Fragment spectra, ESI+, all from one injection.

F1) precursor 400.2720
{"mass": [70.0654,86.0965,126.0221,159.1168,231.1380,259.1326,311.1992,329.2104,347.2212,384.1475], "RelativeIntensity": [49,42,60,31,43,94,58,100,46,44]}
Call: Fragments with one fitting formula: 159.1168 C12H15+, 86.0965 C5H12N+, 70.0654 C4H8N+. Possible markers: 86.0965 (leucine or isoleucine immonium), 70.0654 (proline immonium). Retention 3.0 min.

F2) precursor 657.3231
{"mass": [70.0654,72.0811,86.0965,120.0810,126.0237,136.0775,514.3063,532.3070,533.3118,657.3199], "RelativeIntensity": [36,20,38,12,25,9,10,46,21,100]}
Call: Best ion formula, uncertain: C27H45N8O11+. The call may need more than this one scan. Retention 3.0 min.
Fragment ions: 70.0654 C4H8N+ | 72.0811 C4H10N+ | 86.0965 C5H12N+ | 120.0810 C8H10N+ | 532.3070 C22H42N7O8+ | 657.3199 precursor

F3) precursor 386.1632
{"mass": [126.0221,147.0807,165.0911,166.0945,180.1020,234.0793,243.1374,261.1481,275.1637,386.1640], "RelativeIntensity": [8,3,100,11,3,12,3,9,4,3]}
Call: [M+H]+ of C18H27NO6S; best candidate, uncertain: alpha-CEHC taurine, Cc1c(C)c2c(c(C)c1O)CCC(C)(CCC(=O)NCCS(=O)(=O)O)O2. Retention 3.0 min.
Fragment ions: 126.0221 C2H8NO3S+ | 165.0911 C10H13O2+ | 234.0793 C9H16NO4S+ | 261.1481 C16H21O3+ | 275.1637 C17H23O3+ | 386.1640 precursor
Candidates for C18H27NO6S [M+H]+, with the chance of each: alpha-CEHC taurine, Cc1c(C)c2c(c(C)c1O)CCC(C)(CCC(=O)NCCS(=O)(=O)O)O2, p=0.68 | not listed, p=0.32

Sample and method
Organism: Mus musculus
MS platform: Q Exactive
Health: obstructive sleep apnea model
Time: age 12.5 weeks
Material: feces
Genotype: Ldlr knockout
Medium: high-fat diet
Treatment: intermittent hypoxia and hypercapnia
Method: RPLC positive mode Q Exactive
Data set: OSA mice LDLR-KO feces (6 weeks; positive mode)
